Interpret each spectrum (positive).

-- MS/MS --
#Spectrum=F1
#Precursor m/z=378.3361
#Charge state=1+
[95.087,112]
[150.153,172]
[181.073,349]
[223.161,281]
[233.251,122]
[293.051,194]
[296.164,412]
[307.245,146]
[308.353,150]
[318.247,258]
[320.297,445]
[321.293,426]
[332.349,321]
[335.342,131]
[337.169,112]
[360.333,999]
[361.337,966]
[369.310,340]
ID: Composition C22H45NNaO2+; not identified further. Another ion of the same compound would help confirm this. Much of the strong signal is not assigned to this ion. tR 1795 s.

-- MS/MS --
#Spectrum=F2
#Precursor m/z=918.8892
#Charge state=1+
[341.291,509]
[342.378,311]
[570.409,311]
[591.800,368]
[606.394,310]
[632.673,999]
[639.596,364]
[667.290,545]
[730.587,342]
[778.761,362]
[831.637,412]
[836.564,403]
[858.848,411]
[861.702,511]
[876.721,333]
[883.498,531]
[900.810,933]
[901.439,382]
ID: Tentative composition C59H116NO5+. tR 1792 s.

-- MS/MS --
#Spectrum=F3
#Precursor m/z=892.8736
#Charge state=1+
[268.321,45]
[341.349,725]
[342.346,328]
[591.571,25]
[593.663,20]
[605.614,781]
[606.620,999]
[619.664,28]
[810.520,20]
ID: Tentative composition C57H114NO5+. A better scan would help confirm this. tR 1794 s.

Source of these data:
Sample origin: Homo sapiens
Mass spectrometer: LTQ Orbitrap Velos
Study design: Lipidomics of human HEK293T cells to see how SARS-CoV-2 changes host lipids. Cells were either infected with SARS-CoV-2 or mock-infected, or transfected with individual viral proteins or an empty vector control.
Preparation in this study: Bligh-Dyer chloroform/methanol/water extraction with internal standards; reverse-phase CSH C18 LC-MS/MS on Velos Orbitrap, positive mode, 34 min gradient.
Sample metadata: material: cells; time: 48 h; treatment: viral protein orf9c plasmid; strain: HEK293T
Data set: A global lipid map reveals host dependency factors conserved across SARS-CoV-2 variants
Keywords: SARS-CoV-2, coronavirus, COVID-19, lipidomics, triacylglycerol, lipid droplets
